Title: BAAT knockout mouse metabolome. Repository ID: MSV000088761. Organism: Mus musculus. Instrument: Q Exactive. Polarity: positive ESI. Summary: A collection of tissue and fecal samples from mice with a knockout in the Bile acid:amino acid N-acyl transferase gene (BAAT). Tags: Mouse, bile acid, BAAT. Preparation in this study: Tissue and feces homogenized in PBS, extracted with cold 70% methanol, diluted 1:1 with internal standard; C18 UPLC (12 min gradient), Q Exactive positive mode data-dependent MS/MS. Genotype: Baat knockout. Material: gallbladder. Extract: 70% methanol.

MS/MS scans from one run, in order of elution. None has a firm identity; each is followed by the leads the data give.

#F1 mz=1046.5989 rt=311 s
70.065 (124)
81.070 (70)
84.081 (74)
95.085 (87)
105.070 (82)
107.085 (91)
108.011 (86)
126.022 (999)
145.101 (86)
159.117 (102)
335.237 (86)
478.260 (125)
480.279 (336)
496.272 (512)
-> By mass alone: 159.117 C12H15+, 145.101 C11H13+, 107.085 C8H11+, 95.085 C7H11+, 70.065 C4H8N+.

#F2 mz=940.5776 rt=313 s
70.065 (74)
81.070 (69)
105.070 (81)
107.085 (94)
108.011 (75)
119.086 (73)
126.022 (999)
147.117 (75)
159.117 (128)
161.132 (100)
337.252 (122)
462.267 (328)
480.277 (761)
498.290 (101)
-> By mass alone: 161.132 C12H17+, 159.117 C12H15+, 147.117 C11H15+, 107.085 C8H11+, 105.070 C8H9+.

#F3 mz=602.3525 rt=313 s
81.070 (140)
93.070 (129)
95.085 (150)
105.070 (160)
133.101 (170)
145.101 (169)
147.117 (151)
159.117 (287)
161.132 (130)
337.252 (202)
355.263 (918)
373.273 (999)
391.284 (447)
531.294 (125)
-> Main product ions: 391.284 C24H39O4+, 373.273 C24H37O3+, 159.117 C12H15+. Tentatively hyocholoyl-24-O-(beta-glucuronate), CC(CCC(=O)OC1OC(C(=O)O)C(O)C(O)C1O)C1CCC2C3C(O)C(O)C4CC(O)CCC4(C)C3CCC12C or a related isomer (C30H48O11, [M+NH4]+). Likely class: Steroids and steroid derivatives.
Possible structures for C30H48O11 [M+NH4]+ (probability): 0.09 hyocholoyl-24-O-(beta-glucuronate), CC(CCC(=O)OC1OC(C(=O)O)C(O)C(O)C1O)C1CCC2C3C(O)C(O)C4CC(O)CCC4(C)C3CCC12C; 0.04 CC(CCC(=O)O)C1CCC2C3C(OC4OC(C(=O)O)C(O)C(O)C4O)C(O)C4CC(O)CCC4(C)C3CCC12C; 0.87 other

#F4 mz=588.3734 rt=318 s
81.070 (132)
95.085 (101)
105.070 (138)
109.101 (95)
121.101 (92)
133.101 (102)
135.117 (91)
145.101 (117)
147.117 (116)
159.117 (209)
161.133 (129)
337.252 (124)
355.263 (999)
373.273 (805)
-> Fragment formulas: 161.133 C12H17+, 159.117 C12H15+, 105.070 C8H9+, 81.070 C6H9+. Ion formula C30H54NO10+; adduct and structure open. Much of the strong signal is not assigned to this ion.

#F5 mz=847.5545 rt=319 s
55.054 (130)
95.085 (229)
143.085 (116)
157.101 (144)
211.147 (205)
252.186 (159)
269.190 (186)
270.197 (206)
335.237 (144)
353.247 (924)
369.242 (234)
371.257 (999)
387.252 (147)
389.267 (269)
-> By mass alone: 157.101 C12H13+, 143.085 C11H11+, 95.085 C7H11+, 55.054 C4H7+.

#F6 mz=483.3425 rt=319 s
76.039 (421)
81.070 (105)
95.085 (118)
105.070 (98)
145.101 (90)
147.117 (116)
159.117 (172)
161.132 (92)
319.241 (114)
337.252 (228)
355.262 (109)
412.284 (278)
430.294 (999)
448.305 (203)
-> Precursor loses H2O + NH3 to 448.305. Peaks explained: 430.294 C26H40NO4+, 412.284 C26H38NO3+, 337.252 C24H33O+, 76.039 C2H6NO2+. [M+NH4]+ of C26H43NO6; probably glycohyocholic acid, CC(CCC(=O)NCC(=O)O)C1CCC2C3C(O)C(O)C4CC(O)CCC4(C)C3CCC12C or a near isomer.
Possible structures for C26H43NO6 [M+NH4]+ (probability): 0.43 glycohyocholic acid, CC(CCC(=O)NCC(=O)O)C1CCC2C3C(O)C(O)C4CC(O)CCC4(C)C3CCC12C; 0.06 CC(CCC(=O)NCC(=O)O)C1CCC2C3(O)CCC4CC(O)CCC4(C)C3CC(O)C12C; 0.05 CC(CCC(=O)NCC(=O)O)C1CCC2C3CC(O)C4(O)CC(O)CCC4(C)C3CCC12C; 0.46 other

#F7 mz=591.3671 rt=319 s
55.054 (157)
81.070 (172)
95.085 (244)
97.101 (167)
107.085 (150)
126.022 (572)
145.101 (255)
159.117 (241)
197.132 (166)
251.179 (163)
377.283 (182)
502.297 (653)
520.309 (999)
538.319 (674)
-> Main product ions: 538.319 C29H48NO6S+, 520.309 C29H46NO5S+, 502.297 C29H44NO4S+, 145.101 C11H13+, 126.022 C2H8NO3S+, 95.085 C7H11+. Tentatively CC(CCC(O)C(C)C(=O)NCCS(=O)(=O)O)C1CCC2C3C(O)CC4CC(O)CCC4(C)C3CC(O)C12C or a related isomer (C29H51NO8S, [M+NH4]+).

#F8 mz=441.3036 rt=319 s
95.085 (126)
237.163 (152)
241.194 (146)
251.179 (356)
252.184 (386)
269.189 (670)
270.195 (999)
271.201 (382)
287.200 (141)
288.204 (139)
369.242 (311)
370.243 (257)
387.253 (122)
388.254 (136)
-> Ion formula probably C24H42NO6+. What was isolated is the M+1 isotope of that ion.
